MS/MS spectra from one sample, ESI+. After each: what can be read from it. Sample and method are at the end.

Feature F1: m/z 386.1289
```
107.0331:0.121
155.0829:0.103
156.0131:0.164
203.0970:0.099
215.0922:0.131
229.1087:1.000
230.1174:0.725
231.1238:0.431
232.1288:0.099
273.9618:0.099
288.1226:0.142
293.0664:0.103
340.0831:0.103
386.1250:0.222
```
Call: Ion C18H20N5O3S+, likely [M+H]+ of C18H19N5O3S; structure open. Confidence 0.89. RT 303 s.
Peak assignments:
- 386.1250 precursor
- 293.0664 C15H9N4O3+ loss of C3H11NS
- 288.1226 C14H16N4O3+•
- 231.1238 C12H15N4O+
- 230.1174 C14H16NO2+
- 229.1087 C12H13N4O+
- 215.0922 C11H11N4O+

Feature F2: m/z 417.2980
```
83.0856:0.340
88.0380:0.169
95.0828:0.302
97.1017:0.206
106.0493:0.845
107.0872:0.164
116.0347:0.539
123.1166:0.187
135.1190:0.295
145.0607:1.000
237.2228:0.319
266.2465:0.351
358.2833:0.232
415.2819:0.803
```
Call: Tentative composition C21H41N2O6+. This scan alone may not settle the call. Confidence 0.66. RT 364 s.
Peak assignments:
- 266.2465 C17H32NO+
- 237.2228 C16H29O+
- 145.0607 C5H9N2O3+
- 123.1166 C9H15+
- 116.0347 C4H6NO3+
- 106.0493 C3H8NO3+
- 97.1017 C7H13+
- 83.0856 C6H11+
Candidates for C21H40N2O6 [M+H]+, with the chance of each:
- 9% CCCCCCCCCCCCCC(O)CC(=O)NCC(=O)NC(CO)C(=O)O (in silico)
- 4% CC(C)CCCCCCCCCCC(O)CC(=O)NCC(=O)NC(CO)C(=O)O (in silico)
- 87% other

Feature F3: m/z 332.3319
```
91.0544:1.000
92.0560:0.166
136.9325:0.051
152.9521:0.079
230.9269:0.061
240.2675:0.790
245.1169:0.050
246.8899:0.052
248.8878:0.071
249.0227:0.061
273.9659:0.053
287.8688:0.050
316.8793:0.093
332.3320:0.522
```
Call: Tentatively Benzyl-dimethyl-tetradecylammonium, CCCCCCCCCCCCCC[N+](C)(C)Cc1ccccc1 or a related isomer (C23H42N, [M]+). This scan alone may not settle the call. Confidence 0.52. RT 372 s.
Peak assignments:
- 332.3320 precursor
- 240.2675 C16H34N+ loss of C7H8
- 91.0544 C7H7+
Candidates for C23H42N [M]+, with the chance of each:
- 52% Benzyl-dimethyl-tetradecylammonium, CCCCCCCCCCCCCC[N+](C)(C)Cc1ccccc1
- 8% benzyl-dodecyl-methyl-propylazanium, CCCCCCCCCCCC[N+](C)(CCC)Cc1ccccc1
- 40% other

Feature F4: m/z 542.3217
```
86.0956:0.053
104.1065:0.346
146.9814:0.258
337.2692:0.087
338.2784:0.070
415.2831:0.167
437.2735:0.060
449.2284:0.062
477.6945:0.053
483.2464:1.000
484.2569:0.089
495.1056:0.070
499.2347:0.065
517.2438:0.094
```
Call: Tentatively the lipid LPC 18:2 (C26H50NO7P, [M+Na]+). Confidence 0.58. RT 363 s.
Peak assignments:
- 483.2464 C23H41NaO7P+ loss of C3H9N
- 146.9814 C2H5NaO4P+
- 104.1065 C5H14NO+
- 86.0956 C5H12N+

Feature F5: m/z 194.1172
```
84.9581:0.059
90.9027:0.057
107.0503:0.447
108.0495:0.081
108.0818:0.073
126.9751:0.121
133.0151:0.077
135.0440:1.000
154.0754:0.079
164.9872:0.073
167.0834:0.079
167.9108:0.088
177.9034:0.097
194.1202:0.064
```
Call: The ion is C11H16NO2+. This scan alone may not settle the call. Confidence 0.97. RT 367 s.
Peak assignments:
- 135.0440 C8H7O2+ loss of C3H9N
- 108.0818 C7H10N+ loss of C4H6O2
- 107.0503 C7H7O+ loss of C4H9NO

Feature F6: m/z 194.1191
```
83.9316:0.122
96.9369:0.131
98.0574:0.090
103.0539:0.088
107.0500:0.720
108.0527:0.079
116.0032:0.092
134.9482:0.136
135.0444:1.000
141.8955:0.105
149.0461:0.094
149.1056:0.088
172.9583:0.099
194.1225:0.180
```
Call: The ion is C11H16NO2+. This scan alone may not settle the call. Confidence 0.93. RT 312 s.
Peak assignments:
- 135.0444 C8H7O2+ loss of C3H9N
- 107.0500 C7H7O+ loss of C4H9NO
- 103.0539 C8H7+ loss of C3H9NO2

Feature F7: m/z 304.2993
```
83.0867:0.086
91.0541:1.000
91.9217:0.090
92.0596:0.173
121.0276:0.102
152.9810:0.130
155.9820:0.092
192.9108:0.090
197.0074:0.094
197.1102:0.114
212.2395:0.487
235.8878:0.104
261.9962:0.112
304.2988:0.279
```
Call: The ion is C21H38N+. RT 338 s.

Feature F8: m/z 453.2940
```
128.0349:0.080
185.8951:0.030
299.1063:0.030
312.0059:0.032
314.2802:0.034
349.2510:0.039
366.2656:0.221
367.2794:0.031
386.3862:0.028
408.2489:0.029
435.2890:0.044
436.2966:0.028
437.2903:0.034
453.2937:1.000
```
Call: Ion C22H42N2NaO6+, likely [M+Na]+ of C22H42N2O6; structure open. This scan alone may not settle the call. Confidence 0.93. RT 377 s.
Peak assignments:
- 453.2937 precursor
- 367.2794 C17H39N2O6+ loss of C5H3Na
- 366.2656 C21H36NO4+ loss of CH6NNaO2
- 349.2510 C20H33N2O3+
- 314.2802 C20H37NNa+
- 128.0349 C5H6NO3+
Candidates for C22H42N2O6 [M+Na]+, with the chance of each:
- 30% N-3-hydroxy-13-methyl-hexadecanoyl glycyl-serine, CC(C)CCCCCCCCCCCC(O)CC(=O)NCC(=O)NC(CO)C(=O)O
- 4% CCCCCCCCCCCCCCC(O)CC(=O)NCC(=O)NC(CO)C(=O)O (in silico)
- 66% other

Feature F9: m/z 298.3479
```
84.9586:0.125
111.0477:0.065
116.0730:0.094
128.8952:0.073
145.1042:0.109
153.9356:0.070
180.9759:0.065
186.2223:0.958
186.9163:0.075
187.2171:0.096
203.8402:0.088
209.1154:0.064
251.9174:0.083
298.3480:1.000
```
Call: Tentative composition C20H44N+. Confidence 0.80. RT 350 s.
Peak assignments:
- 298.3480 precursor
- 186.2223 C12H28N+

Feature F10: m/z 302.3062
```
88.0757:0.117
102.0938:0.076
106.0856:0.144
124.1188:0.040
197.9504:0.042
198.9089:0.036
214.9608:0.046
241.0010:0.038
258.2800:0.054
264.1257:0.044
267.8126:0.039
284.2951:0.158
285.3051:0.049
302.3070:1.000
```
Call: The ion is C18H40NO2+. RT 307 s.

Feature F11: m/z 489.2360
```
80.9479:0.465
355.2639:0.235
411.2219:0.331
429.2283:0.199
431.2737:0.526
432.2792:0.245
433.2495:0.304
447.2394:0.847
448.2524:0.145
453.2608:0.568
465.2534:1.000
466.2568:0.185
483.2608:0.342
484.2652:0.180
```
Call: Mass differences fit HCl to 453.2608. No confident formula. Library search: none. RT 299 s.

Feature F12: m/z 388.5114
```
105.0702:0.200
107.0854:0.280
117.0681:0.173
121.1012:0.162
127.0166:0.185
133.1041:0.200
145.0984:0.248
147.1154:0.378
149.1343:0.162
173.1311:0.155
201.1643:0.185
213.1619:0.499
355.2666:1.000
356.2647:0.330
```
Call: Fragments with one fitting formula: 121.1012 C9H13+, 107.0854 C8H11+, 105.0702 C8H9+. No confident formula. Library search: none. RT 301 s.

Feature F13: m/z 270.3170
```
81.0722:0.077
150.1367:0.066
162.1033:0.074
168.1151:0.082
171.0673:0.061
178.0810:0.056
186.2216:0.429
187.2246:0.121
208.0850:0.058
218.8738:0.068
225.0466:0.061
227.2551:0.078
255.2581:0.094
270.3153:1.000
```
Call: Tentative composition C18H40N+. RT 371 s.

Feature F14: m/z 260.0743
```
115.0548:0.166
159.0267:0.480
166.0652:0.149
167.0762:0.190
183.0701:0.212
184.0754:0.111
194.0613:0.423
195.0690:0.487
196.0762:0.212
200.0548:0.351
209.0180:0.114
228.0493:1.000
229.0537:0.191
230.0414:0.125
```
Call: Tentative composition C14H14NO2S+. Confidence 0.89. RT 337 s.
Peak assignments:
- 230.0414 C13H10O2S+•
- 228.0493 C13H10NOS+ loss of CH4O
- 196.0762 C13H10NO+ loss of CH4OS
- 195.0690 C13H9NO+•
- 194.0613 C13H8NO+ loss of CH6OS
- 184.0754 C12H10NO+ loss of C2H4OS
- 166.0652 C12H8N+ loss of C2H6O2S
- 159.0267 C10H7S+
- 115.0548 C9H7+

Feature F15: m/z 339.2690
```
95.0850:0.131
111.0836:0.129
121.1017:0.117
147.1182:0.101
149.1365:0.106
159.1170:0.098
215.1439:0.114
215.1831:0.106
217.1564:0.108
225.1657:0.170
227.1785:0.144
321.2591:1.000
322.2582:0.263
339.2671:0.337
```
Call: Tentative composition C24H35O+. Confidence 0.73. RT 359 s.
Peak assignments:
- 339.2671 precursor
- 321.2591 C24H33+ loss of H2O
- 227.1785 C17H23+
- 215.1439 C15H19O+
- 159.1170 C12H15+
- 121.1017 C9H13+
- 95.0850 C7H11+
Candidates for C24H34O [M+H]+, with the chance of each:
- 11% CC12CCC3C(CCC4CC(=C5C=CC=C5)CCC43C)C1CCC2O
- 6% CC(=O)C1CCC2C3CCC4CC(=C5C=C5)CCC4(C)C3CCC12C
- 83% other

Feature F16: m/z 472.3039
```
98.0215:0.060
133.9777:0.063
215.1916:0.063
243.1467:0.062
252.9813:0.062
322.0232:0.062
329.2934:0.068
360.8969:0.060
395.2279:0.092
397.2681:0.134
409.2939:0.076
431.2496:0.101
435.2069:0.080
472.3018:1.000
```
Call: Tentative composition C26H43NNaO5+. RT 306 s.

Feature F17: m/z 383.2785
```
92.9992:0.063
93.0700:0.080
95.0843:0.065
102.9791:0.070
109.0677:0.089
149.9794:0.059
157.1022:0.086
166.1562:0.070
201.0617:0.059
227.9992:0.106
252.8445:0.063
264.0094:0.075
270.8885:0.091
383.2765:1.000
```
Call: Tentative composition C20H40NaO5+. Another ion of the same compound would help confirm this. RT 378 s.

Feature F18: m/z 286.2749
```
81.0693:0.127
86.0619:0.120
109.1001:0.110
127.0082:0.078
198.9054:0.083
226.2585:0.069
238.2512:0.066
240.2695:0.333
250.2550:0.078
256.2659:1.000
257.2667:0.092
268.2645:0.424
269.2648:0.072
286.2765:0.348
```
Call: The ion is C17H36NO2+. This scan alone may not settle the call. RT 316 s.

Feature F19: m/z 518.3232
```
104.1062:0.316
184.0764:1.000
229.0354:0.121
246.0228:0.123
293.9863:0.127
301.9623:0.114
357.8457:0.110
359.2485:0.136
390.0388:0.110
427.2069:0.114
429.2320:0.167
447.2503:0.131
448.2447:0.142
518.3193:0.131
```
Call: Tentative composition C26H49NO7P+. Confidence 0.53. RT 342 s.
Peak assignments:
- 518.3193 precursor
- 448.2447 C21H39NO7P+ loss of C5H10
- 447.2503 C22H40O7P+ loss of C4H9N
- 184.0764 C12H10NO+
- 104.1062 C5H14NO+

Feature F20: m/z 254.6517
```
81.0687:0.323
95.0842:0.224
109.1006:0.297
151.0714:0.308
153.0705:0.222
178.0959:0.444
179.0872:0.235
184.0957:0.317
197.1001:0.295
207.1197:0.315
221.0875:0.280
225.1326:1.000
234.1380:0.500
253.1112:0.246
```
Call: No confident formula. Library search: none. RT 360 s.

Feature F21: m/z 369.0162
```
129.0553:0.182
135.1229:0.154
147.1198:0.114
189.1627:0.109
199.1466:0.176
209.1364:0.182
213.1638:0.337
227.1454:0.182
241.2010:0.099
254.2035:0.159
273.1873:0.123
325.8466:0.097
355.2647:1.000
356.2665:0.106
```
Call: Fragments with one fitting formula: 129.0553 C6H9O3+. No confident formula. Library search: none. RT 300 s.

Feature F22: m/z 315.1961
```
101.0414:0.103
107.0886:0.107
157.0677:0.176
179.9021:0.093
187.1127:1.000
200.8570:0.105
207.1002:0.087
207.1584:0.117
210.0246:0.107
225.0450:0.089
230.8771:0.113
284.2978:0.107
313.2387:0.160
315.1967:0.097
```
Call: Tentatively CC(C)c1ccc2c(c1)C(=O)CC1C(C)(C(=O)O)CCCC21C or a related isomer (C20H26O3, [M+H]+). Much of the strong signal is not assigned to this ion. RT 371 s.

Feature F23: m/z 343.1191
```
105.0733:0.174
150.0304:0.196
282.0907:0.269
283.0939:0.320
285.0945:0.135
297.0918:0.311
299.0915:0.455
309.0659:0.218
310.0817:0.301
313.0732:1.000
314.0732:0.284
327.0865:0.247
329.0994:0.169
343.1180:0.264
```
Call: Ion C19H19O6+, likely [M+H]+ of C19H18O6; structure open. RT 299 s.

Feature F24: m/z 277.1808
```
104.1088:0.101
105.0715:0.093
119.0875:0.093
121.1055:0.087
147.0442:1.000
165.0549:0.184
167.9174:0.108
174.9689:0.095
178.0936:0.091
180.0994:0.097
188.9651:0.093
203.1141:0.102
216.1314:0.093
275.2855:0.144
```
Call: Tentative composition C17H25O3+. Confidence 0.88. RT 365 s.
Peak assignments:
- 165.0549 C9H9O3+
- 147.0442 C9H7O2+

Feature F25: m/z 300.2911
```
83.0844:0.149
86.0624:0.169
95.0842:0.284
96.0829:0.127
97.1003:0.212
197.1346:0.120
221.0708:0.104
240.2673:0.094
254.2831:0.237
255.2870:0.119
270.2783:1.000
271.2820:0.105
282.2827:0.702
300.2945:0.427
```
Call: Ion C18H38NO2+, likely [M+H]+ of C18H37NO2; structure open. RT 342 s.

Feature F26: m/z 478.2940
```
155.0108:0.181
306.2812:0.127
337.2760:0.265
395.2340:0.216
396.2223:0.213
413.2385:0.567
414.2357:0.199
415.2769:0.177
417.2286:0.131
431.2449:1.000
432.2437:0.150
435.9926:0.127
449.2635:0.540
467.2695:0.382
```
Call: The ion is C23H45NO7P+. This scan alone may not settle the call. RT 361 s.

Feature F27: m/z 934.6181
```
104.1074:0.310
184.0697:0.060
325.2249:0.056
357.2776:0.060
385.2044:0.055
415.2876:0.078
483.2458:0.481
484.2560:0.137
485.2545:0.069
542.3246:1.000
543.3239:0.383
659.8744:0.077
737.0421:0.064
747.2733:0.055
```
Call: Tentative composition C50H90NNaO11P+. Another ion of the same compound would help confirm this. Confidence 0.72. RT 363 s.
Peak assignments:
- 543.3239 C30H49NaO5P+
- 104.1074 C5H14NO+

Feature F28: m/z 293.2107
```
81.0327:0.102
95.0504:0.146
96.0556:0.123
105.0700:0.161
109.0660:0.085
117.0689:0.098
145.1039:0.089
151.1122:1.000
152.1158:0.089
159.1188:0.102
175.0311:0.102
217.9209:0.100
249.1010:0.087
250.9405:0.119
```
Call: Ion C18H29O3+, likely [M+H]+ of C18H28O3; structure open. Confidence 0.73. RT 367 s.
Peak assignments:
- 151.1122 C10H15O+
- 109.0660 C7H9O+
- 105.0700 C8H9+
- 95.0504 C6H7O+
- 81.0327 C5H5O+
Candidates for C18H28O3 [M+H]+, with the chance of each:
- 14% Mueggelone, CCC=CCC1OC1C=CC1CCCCCCCC(=O)O1
- 5% CCC(=O)C12C(=O)C(C)(O)CCC1C(C)CC2C=C(C)C
- 81% other

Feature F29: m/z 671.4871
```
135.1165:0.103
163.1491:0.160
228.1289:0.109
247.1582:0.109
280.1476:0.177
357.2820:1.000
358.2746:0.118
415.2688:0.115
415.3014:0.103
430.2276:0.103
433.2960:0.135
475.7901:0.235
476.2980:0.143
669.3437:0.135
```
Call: Tentative composition C41H67O7+. This scan alone may not settle the call. RT 362 s.

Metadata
Source given for the study: multiple bacteria species
Mass spectrometer: maXis
Sample: material: bacterial culture; extract: methanol; medium: fecal culture medium with bile salts; method: polar C18 reverse phase, positive ESI, maXis Q-ToF; strain: Bacteroides sp. D20; time: 72 h anaerobic incubation
Project: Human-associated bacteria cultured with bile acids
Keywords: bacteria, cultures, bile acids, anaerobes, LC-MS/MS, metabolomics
